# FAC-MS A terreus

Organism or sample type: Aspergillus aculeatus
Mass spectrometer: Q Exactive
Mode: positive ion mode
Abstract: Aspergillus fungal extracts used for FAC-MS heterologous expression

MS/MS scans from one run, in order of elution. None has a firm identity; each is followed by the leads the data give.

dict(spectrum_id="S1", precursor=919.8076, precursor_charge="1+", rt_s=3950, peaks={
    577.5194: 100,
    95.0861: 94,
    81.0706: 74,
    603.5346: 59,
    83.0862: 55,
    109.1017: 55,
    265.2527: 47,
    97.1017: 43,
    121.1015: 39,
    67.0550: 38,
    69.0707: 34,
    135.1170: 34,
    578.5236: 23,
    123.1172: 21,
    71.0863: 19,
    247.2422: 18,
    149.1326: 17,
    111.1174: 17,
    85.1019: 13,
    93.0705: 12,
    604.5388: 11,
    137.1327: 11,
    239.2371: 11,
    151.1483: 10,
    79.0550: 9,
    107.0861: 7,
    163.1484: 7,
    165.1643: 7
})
Low-mass fragments fit 165.1643 C12H21+, 163.1484 C12H19+, 151.1483 C11H19+, 137.1327 C10H17+, 123.1172 C9H15+, 121.1015 C9H13+, 111.1174 C8H15+, 109.1017 C8H13+, 107.0861 C8H11+, 97.1017 C7H13+, 95.0861 C7H11+, 93.0705 C7H9+, 85.1019 C6H13+, 83.0862 C6H11+, 81.0706 C6H9+, 79.0550 C6H7+, 71.0863 C5H11+, 69.0707 C5H9+, 67.0550 C5H7+.

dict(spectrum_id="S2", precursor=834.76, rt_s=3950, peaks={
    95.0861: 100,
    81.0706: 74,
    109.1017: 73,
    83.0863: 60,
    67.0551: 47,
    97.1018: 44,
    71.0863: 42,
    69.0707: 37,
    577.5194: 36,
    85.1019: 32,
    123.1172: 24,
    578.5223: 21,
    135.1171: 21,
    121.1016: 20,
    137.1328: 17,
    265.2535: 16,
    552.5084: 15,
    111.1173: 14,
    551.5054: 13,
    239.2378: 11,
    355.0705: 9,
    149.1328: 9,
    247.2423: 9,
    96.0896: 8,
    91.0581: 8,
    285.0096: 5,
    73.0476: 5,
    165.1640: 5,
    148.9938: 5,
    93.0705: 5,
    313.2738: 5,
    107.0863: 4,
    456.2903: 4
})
Low-mass fragments fit 137.1328 C10H17+, 123.1172 C9H15+, 121.1016 C9H13+, 111.1173 C8H15+, 109.1017 C8H13+, 97.1018 C7H13+, 95.0861 C7H11+, 85.1019 C6H13+, 83.0863 C6H11+, 81.0706 C6H9+, 71.0863 C5H11+, 69.0707 C5H9+, 67.0551 C5H7+.

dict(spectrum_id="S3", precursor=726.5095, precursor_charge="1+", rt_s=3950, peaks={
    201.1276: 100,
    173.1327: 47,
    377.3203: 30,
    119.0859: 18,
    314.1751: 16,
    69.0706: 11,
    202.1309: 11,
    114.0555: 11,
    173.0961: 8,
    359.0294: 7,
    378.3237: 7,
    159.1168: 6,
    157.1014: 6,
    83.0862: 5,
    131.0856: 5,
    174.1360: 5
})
Low-mass fragments fit 173.1327 C13H17+, 159.1168 C12H15+, 157.1014 C12H13+, 119.0859 C9H11+, 114.0555 C5H8NO2+, 83.0862 C6H11+, 69.0706 C5H9+.

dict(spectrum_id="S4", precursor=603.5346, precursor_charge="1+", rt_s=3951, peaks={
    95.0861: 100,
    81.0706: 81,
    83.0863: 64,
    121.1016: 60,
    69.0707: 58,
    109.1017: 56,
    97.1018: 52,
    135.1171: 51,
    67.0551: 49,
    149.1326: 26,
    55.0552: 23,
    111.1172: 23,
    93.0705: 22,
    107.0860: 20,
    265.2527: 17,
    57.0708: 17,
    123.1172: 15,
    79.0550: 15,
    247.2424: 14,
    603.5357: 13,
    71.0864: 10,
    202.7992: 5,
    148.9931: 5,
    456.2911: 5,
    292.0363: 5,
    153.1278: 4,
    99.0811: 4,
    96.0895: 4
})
Low-mass fragments fit 123.1172 C9H15+, 121.1016 C9H13+, 111.1172 C8H15+, 109.1017 C8H13+, 107.0860 C8H11+, 97.1018 C7H13+, 95.0861 C7H11+, 93.0705 C7H9+, 83.0863 C6H11+, 81.0706 C6H9+, 79.0550 C6H7+, 71.0864 C5H11+, 69.0707 C5H9+, 67.0551 C5H7+, 57.0708 C4H9+, 55.0552 C4H7+.

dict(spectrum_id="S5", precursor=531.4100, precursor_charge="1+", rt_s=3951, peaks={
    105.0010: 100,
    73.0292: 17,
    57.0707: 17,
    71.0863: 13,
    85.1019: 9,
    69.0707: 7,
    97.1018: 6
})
Low-mass fragments fit 97.1018 C7H13+, 85.1019 C6H13+, 73.0292 C3H5O2+, 71.0863 C5H11+, 69.0707 C5H9+, 57.0707 C4H9+.

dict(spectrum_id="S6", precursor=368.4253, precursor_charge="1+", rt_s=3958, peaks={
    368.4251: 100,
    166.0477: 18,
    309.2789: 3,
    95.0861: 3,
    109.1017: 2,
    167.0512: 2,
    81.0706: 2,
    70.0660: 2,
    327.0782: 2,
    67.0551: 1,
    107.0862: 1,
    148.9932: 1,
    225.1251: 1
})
Low-mass fragments fit 109.1017 C8H13+, 95.0861 C7H11+, 81.0706 C6H9+, 70.0660 C4H8N+.

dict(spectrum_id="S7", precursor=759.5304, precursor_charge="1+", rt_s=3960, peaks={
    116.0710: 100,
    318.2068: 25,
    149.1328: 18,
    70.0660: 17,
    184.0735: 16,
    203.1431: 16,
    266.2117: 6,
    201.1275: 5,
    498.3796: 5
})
Low-mass fragments fit 116.0710 C5H10NO2+, 70.0660 C4H8N+. Possible markers: 70.0660 (proline immonium).

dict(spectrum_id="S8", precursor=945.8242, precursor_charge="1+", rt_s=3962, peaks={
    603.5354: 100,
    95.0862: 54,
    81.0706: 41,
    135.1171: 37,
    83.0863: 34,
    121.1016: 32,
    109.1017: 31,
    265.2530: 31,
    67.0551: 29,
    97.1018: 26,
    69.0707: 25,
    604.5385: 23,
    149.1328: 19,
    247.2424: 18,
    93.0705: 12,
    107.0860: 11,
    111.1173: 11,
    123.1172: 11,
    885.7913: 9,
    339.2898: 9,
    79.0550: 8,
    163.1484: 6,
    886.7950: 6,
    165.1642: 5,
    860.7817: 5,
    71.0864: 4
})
Low-mass fragments fit 163.1484 C12H19+, 123.1172 C9H15+, 121.1016 C9H13+, 111.1173 C8H15+, 109.1017 C8H13+, 107.0860 C8H11+, 97.1018 C7H13+, 95.0862 C7H11+, 93.0705 C7H9+, 83.0863 C6H11+, 81.0706 C6H9+, 79.0550 C6H7+, 69.0707 C5H9+, 67.0551 C5H7+.

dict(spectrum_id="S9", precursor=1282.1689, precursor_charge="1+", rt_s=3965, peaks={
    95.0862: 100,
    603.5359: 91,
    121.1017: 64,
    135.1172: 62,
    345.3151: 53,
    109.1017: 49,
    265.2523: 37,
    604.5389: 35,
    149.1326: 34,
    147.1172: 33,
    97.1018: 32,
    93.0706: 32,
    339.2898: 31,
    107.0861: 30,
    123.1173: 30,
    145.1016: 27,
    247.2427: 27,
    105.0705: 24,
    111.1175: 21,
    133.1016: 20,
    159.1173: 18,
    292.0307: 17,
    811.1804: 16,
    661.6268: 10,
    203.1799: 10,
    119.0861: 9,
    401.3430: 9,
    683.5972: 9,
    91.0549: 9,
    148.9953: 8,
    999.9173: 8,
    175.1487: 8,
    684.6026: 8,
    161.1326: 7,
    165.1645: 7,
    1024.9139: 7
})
Low-mass fragments fit 165.1645 C12H21+, 161.1326 C12H17+, 159.1173 C12H15+, 147.1172 C11H15+, 145.1016 C11H13+, 133.1016 C10H13+, 123.1173 C9H15+, 121.1017 C9H13+, 119.0861 C9H11+, 111.1175 C8H15+, 109.1017 C8H13+, 107.0861 C8H11+, 105.0705 C8H9+, 97.1018 C7H13+, 95.0862 C7H11+, 93.0706 C7H9+, 91.0549 C7H7+.

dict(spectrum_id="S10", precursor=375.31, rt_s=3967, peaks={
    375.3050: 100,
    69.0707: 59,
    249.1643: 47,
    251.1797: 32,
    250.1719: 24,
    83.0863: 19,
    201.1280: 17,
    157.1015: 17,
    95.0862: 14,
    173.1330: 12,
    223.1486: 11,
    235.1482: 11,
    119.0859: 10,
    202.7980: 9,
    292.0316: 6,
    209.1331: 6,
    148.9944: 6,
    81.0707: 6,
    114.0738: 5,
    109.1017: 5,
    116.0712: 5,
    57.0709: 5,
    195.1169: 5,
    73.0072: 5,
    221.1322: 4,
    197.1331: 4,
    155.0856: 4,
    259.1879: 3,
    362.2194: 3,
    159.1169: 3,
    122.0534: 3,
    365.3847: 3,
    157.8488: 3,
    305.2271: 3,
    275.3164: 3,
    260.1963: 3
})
Low-mass fragments fit 173.1330 C13H17+, 159.1169 C12H15+, 157.1015 C12H13+, 155.0856 C12H11+, 119.0859 C9H11+, 116.0712 C5H10NO2+, 109.1017 C8H13+, 95.0862 C7H11+, 83.0863 C6H11+, 81.0707 C6H9+, 69.0707 C5H9+.

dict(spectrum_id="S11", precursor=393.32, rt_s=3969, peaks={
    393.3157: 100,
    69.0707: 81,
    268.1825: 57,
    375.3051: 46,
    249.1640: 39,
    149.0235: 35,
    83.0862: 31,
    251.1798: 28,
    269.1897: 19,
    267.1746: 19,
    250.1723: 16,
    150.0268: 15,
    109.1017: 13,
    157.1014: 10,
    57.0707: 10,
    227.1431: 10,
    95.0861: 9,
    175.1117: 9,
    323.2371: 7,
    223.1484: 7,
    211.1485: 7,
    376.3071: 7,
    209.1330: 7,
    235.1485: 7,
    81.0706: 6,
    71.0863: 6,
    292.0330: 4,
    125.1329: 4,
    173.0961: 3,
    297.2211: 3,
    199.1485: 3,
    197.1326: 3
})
Low-mass fragments fit 157.1014 C12H13+, 109.1017 C8H13+, 95.0861 C7H11+, 83.0862 C6H11+, 81.0706 C6H9+, 71.0863 C5H11+, 69.0707 C5H9+, 57.0707 C4H9+.

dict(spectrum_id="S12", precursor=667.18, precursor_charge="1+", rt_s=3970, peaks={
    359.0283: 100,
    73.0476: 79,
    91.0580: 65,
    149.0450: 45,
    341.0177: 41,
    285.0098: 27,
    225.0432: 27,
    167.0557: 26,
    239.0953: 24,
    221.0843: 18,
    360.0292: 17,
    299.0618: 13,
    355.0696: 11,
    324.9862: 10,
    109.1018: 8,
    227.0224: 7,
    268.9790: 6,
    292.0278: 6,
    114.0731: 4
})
Reads as siloxane background ion.

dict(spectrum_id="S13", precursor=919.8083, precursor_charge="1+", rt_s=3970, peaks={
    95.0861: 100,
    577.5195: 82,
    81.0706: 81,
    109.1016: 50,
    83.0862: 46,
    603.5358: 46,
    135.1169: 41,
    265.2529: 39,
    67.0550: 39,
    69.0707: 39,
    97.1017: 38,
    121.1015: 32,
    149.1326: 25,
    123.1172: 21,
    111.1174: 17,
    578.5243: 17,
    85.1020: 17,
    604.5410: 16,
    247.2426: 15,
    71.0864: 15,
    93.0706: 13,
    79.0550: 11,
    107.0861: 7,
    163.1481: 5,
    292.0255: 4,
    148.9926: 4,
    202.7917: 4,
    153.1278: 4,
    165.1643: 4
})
Low-mass fragments fit 163.1481 C12H19+, 123.1172 C9H15+, 121.1015 C9H13+, 111.1174 C8H15+, 109.1016 C8H13+, 107.0861 C8H11+, 97.1017 C7H13+, 95.0861 C7H11+, 93.0706 C7H9+, 85.1020 C6H13+, 83.0862 C6H11+, 81.0706 C6H9+, 79.0550 C6H7+, 71.0864 C5H11+, 69.0707 C5H9+, 67.0550 C5H7+.

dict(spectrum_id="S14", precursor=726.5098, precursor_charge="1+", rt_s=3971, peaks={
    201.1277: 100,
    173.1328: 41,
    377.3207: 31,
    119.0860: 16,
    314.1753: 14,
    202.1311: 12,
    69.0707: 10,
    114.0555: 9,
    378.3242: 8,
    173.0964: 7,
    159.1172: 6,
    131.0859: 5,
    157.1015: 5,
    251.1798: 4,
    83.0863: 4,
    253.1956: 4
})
Low-mass fragments fit 173.1328 C13H17+, 159.1172 C12H15+, 131.0859 C10H11+, 119.0860 C9H11+, 114.0555 C5H8NO2+, 69.0707 C5H9+.

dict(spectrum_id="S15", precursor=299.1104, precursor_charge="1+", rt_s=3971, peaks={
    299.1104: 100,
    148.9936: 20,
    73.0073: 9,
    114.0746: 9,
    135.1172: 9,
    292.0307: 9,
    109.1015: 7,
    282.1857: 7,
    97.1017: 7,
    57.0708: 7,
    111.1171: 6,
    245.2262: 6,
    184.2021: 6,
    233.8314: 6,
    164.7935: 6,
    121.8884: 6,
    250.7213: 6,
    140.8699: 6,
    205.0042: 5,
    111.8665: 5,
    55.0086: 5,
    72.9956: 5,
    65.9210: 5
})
Low-mass fragments fit 111.1171 C8H15+, 109.1015 C8H13+, 97.1017 C7H13+, 57.0708 C4H9+.

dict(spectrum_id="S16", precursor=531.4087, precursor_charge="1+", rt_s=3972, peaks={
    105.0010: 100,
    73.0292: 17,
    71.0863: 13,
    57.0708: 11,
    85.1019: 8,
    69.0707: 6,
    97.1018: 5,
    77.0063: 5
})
Low-mass fragments fit 97.1018 C7H13+, 85.1019 C6H13+, 73.0292 C3H5O2+, 71.0863 C5H11+, 69.0707 C5H9+, 57.0708 C4H9+.
